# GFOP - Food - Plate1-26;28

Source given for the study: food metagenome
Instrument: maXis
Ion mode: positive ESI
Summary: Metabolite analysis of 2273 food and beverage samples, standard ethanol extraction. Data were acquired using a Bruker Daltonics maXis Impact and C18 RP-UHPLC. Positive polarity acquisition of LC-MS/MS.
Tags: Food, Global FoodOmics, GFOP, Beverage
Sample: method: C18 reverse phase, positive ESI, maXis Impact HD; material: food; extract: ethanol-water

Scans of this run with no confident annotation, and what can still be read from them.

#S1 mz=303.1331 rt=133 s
m/z 303.1359 (0.06) <C16H19N2O4+ (precursor)>
m/z 286.1271 (0.04)
m/z 285.1234 (0.39) <C16H17N2O3+ (H2O lost)>
m/z 225.1007 (0.07)
m/z 224.0936 (0.04)
m/z 207.0929 (0.09)
m/z 196.0960 (0.15)
m/z 195.0919 (1.00) <C13H11N2+>
m/z 181.0670 (0.05)
m/z 138.0638 (0.04)
m/z 137.0600 (0.78)
m/z 122.0383 (0.05)
Result: Tentative composition C16H19N2O4+. Confidence 0.69.

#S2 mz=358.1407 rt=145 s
m/z 285.1275 (0.10)
m/z 229.0944 (0.14) <C10H15NO5+•>
m/z 184.0967 (0.08) <C9H14NO3+>
m/z 183.0924 (0.15) <C12H11N2+>
m/z 169.0822 (0.05) <C4H13N2O5+>
m/z 168.0820 (0.14)
m/z 157.0830 (0.09)
m/z 156.0806 (1.00) <C11H10N+>
m/z 146.0599 (0.07) <C9H8NO+>
m/z 144.0798 (0.05)
m/z 137.0602 (0.16)
m/z 131.0504 (0.12)
m/z 129.0676 (0.07)
Result: Tentative composition C18H20N3O5+. Confidence 0.59.

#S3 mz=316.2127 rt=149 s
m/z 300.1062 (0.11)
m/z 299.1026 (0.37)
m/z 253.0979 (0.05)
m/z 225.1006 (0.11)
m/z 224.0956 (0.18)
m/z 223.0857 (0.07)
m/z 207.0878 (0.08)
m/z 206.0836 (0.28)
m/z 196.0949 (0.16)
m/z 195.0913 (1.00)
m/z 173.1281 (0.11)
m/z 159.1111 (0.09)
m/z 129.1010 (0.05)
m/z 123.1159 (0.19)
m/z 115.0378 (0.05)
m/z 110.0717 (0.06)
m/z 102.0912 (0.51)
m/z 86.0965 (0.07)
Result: Ion formula C16H30NO5+; adduct and structure open. This scan alone may not settle the call. Some main peaks are unassigned, so the spectrum may be mixed.

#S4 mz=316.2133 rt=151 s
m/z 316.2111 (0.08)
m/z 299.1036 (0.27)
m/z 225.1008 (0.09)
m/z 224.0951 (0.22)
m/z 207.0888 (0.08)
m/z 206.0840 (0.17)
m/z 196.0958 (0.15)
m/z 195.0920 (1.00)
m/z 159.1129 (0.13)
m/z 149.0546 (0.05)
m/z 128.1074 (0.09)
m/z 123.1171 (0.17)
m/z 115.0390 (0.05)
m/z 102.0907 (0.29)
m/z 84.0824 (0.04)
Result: Tentative composition C16H30NO5+. This scan alone may not settle the call. Some main peaks are unassigned, so the spectrum may be mixed.

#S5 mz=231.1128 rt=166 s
m/z 229.0975 (0.08)
m/z 184.0951 (0.18)
m/z 183.0921 (1.00) <C12H11N2+ (CH4O2 lost)>
m/z 168.0803 (0.08) <C12H10N+ (CH5NO2 lost)>
m/z 159.0984 (0.04)
m/z 158.0966 (0.29) <C11H12N+ (C2H3NO2 lost)>
m/z 156.0809 (0.04) <C11H10N+ (C2H5NO2 lost)>
m/z 143.0737 (0.13) <C10H9N+•>
m/z 142.0662 (0.04) <C10H8N+ (C3H7NO2 lost)>
m/z 130.0648 (0.07) <C9H8N+ indolylmethyl (quinolinium)>
m/z 115.0546 (0.08) <C9H7+>
Result: Likely Tetrahydroharman-3-carboxylic acid, CC1NC(C(=O)O)Cc2c1[nH]c1ccccc21 (C13H14N2O2, [M+H]+). Confidence 0.75.
Possible structures for C13H14N2O2 [M+H]+ (probability): Tetrahydroharman-3-carboxylic acid, CC1NC(C(=O)O)Cc2c1[nH]c1ccccc21, p=0.75 | CC1NCC(C(=O)O)c2c1[nH]c1ccccc21, p=0.07 | none of these, p=0.18

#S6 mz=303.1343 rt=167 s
m/z 303.1318 (0.08) <C16H19N2O4+ (precursor)>
m/z 286.1275 (0.11)
m/z 285.1245 (0.55) <C16H17N2O3+ (H2O lost)>
m/z 267.1070 (0.06)
m/z 241.0979 (0.15) <C14H13N2O2+ (C2H6O2 lost)>
m/z 225.1013 (0.05)
m/z 221.1061 (0.05)
m/z 207.0947 (0.13)
m/z 206.0839 (0.08)
m/z 196.0952 (0.12)
m/z 195.0920 (1.00) <C13H11N2+>
Result: [M+H]+ of C16H18N2O4; best candidate, uncertain: Aspergillspin B, OCC(O)C(O)CC(O)c1nccc2c1[nH]c1ccccc12. Class: Harmala alkaloids. Confidence 0.62.
Possible structures for C16H18N2O4 [M+H]+ (probability): Aspergillspin B, OCC(O)C(O)CC(O)c1nccc2c1[nH]c1ccccc12, p=0.62 | none of these, p=0.38

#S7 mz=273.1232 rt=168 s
m/z 255.1124 (0.12) <C15H15N2O2+ (H2O lost)>
m/z 209.1055 (0.04)
m/z 196.0956 (0.16)
m/z 195.0919 (1.00) <C13H11N2+ (C2H6O3 lost)>
m/z 137.0595 (0.05)
Result: [M+H]+ of C15H16N2O3; best candidate, uncertain: 4-(9H-Pyrido[3,4-b]indol-1-yl)-1,2,4-butanetriol, OCC(O)CC(O)c1nccc2c1[nH]c1ccccc12. Class: Harmala alkaloids. Confidence 0.54.
Possible structures for C15H16N2O3 [M+H]+ (probability): 4-(9H-Pyrido[3,4-b]indol-1-yl)-1,2,4-butanetriol, OCC(O)CC(O)c1nccc2c1[nH]c1ccccc12, p=0.54 | Cc1cnc(C(O)C(O)CO)c2[nH]c3ccccc3c12 (in silico), p=0.03 | none of these, p=0.43

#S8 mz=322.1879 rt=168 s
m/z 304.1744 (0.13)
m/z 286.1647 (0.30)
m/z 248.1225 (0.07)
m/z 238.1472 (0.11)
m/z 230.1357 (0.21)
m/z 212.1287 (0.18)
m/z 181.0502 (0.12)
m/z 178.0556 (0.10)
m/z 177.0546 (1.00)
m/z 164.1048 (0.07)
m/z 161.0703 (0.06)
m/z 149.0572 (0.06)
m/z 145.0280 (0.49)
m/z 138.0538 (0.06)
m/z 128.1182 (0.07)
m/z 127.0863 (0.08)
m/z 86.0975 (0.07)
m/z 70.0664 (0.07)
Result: Fragments with one fitting formula: 128.1182 C6H14N3+, 127.0863 C6H11N2O+. No confident formula. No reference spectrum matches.

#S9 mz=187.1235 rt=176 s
m/z 185.0720 (0.13)
m/z 171.1002 (0.06)
m/z 170.0966 (0.48) <C12H12N+ (NH3 lost)>
m/z 169.0851 (0.04)
m/z 168.0814 (0.16)
m/z 167.0626 (0.06)
m/z 159.0995 (0.10)
m/z 158.0967 (1.00) <C11H12N+ (CH3N lost)>
m/z 155.0727 (0.25) <C11H9N+•>
m/z 154.0653 (0.14)
m/z 144.0795 (0.17)
m/z 143.0730 (0.77) <C10H9N+•>
m/z 140.0504 (0.07)
m/z 130.0652 (0.10) <C9H8N+ (C3H7N lost)>
m/z 128.0612 (0.08)
Result: [M+H]+ of C12H14N2; best candidate, uncertain: Tetrahydroharman, CC1NCCc2c1[nH]c1ccccc21. Confidence 0.63.
Possible structures for C12H14N2 [M+H]+ (probability): Tetrahydroharman, CC1NCCc2c1[nH]c1ccccc21, p=0.63 | 1-methyl-2,3,4,5-tetrahydro-1H-pyrido[4,3-b]indole, CC1NCCc2[nH]c3ccccc3c21, p=0.06 | none of these, p=0.31

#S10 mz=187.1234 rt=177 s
m/z 171.1001 (0.05)
m/z 170.0965 (0.40) <C12H12N+ (NH3 lost)>
m/z 169.0868 (0.04)
m/z 168.0809 (0.14)
m/z 159.0997 (0.12)
m/z 158.0965 (1.00) <C11H12N+ (CH3N lost)>
m/z 155.0726 (0.27) <C11H9N+•>
m/z 154.0653 (0.16)
m/z 144.0793 (0.17)
m/z 143.0728 (0.83) <C10H9N+•>
m/z 142.0682 (0.04)
m/z 130.0655 (0.11) <C9H8N+ (C3H7N lost)>
m/z 128.0613 (0.09)
m/z 117.0573 (0.05)
Result: [M+H]+ of C12H14N2; best candidate, uncertain: Tetrahydroharman, CC1NCCc2c1[nH]c1ccccc21. Confidence 0.63.
Possible structures for C12H14N2 [M+H]+ (probability): Tetrahydroharman, CC1NCCc2c1[nH]c1ccccc21, p=0.63 | 1-methyl-2,3,4,5-tetrahydro-1H-pyrido[4,3-b]indole, CC1NCCc2[nH]c3ccccc3c21, p=0.06 | none of these, p=0.31

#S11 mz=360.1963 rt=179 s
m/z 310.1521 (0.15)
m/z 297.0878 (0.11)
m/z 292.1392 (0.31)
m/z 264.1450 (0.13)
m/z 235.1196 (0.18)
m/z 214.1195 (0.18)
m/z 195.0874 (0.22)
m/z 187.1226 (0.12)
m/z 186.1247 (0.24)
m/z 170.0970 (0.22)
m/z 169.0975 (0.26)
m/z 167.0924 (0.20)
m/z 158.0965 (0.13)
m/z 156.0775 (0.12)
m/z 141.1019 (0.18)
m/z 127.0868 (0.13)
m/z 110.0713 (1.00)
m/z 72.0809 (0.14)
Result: Fragments with one fitting formula: 170.0970 C12H12N+, 169.0975 C8H13N2O2+, 158.0965 C11H12N+, 127.0868 C6H11N2O+, 110.0713 C5H8N3+, 72.0809 C4H10N+. Often a marker: 110.0713 (histidine immonium); isomers are possible. No confident formula. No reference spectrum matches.

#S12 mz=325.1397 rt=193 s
m/z 307.1300 (0.08) <C15H19N2O5+ (H2O lost)>
m/z 192.0849 (0.11)
m/z 191.0819 (1.00) <C10H11N2O2+>
m/z 175.0865 (0.14) <C10H11N2O+>
m/z 173.0725 (0.11)
m/z 147.0917 (0.07) <C9H11N2+>
Result: Likely Quinoxalinedione + 2Methyl +, Cc1cc2[nH]c(=O)c(=O)n(CC(O)C(O)C(O)CO)c2cc1C (C15H20N2O6, [M+H]+). Class: Diazanaphthalenes. Confidence 0.78.
Possible structures for C15H20N2O6 [M+H]+ (probability): Quinoxalinedione + 2Methyl +, Cc1cc2[nH]c(=O)c(=O)n(CC(O)C(O)C(O)CO)c2cc1C, p=0.78 | Cc1cc2[nH]c(=O)c(=O)[nH]c2c(CC(O)C(O)C(O)CO)c1C, p=0.05 | none of these, p=0.17

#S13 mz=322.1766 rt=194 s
m/z 320.1693 (0.07)
m/z 307.1277 (0.08)
m/z 278.1862 (0.08) <C15H24N3O2+ (CO2 lost)>
m/z 233.0909 (0.06)
m/z 191.0814 (1.00) <C10H11N2O2+>
m/z 177.1009 (0.07)
m/z 177.0534 (0.12) <C8H7N3O2+•>
m/z 175.0859 (0.09) <C10H11N2O+>
m/z 173.0720 (0.13) <C10H9N2O+>
m/z 166.0877 (0.14)
m/z 147.0914 (0.10) <C9H11N2+>
m/z 145.0736 (0.05)
m/z 145.0292 (0.09) <C9H5O2+>
m/z 136.0633 (0.08)
m/z 129.1026 (0.05) <C6H13N2O+>
m/z 121.0842 (0.05)
m/z 120.0808 (0.29) <C8H10N+>
m/z 110.0709 (0.06) <C5H8N3+>
Result: Tentatively Val-Gly-Phe, CC(C)C(N)C(=O)NCC(=O)NC(Cc1ccccc1)C(=O)O or a related isomer (C16H23N3O4, [M+H]+). This scan alone may not settle the call. Confidence 0.51.
Possible structures for C16H23N3O4 [M+H]+ (probability): Val-Gly-Phe, CC(C)C(N)C(=O)NCC(=O)NC(Cc1ccccc1)C(=O)O, p=0.51 | none of these, p=0.49

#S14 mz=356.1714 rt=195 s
m/z 338.1606 (0.36) <C17H24NO6+ (H2O lost)>
m/z 321.1506 (0.18)
m/z 321.1090 (0.50)
m/z 320.1501 (1.00) <C17H22NO5+ (2 H2O lost)>
m/z 272.1262 (0.33) <C13H20O6+•>
m/z 264.1234 (0.62) <C14H18NO4+ (C3H8O3 lost)>
m/z 246.1129 (0.30) <C14H16NO3+>
m/z 198.0912 (0.19)
m/z 194.1174 (0.15) <C11H16NO2+>
m/z 191.0816 (0.90)
m/z 183.0920 (0.28)
m/z 163.0848 (0.20)
m/z 152.0703 (0.42) <C8H10NO2+>
m/z 150.0553 (0.39) <C8H8NO2+>
m/z 144.0836 (0.15)
m/z 132.0819 (0.29)
m/z 130.0647 (0.36) <C9H8N+>
m/z 120.0805 (0.52) <C8H10N+>
Result: Tentative composition C17H26NO7+. Confidence 0.84.
Possible structures for C17H25NO7 [M+H]+ (probability): Emiglitate, CCOC(=O)c1ccc(OCCN2CC(O)C(O)C(O)C2CO)cc1, p=0.14 | none of these, p=0.86

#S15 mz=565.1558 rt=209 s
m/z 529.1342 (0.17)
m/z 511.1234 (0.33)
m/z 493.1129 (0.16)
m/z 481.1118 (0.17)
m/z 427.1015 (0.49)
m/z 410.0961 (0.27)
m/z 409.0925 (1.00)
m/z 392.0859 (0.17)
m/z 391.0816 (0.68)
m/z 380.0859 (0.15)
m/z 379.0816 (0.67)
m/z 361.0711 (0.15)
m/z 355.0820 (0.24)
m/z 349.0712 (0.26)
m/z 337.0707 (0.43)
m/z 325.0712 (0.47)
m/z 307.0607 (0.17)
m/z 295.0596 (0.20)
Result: Ion formula C26H29O14+; adduct and structure open.
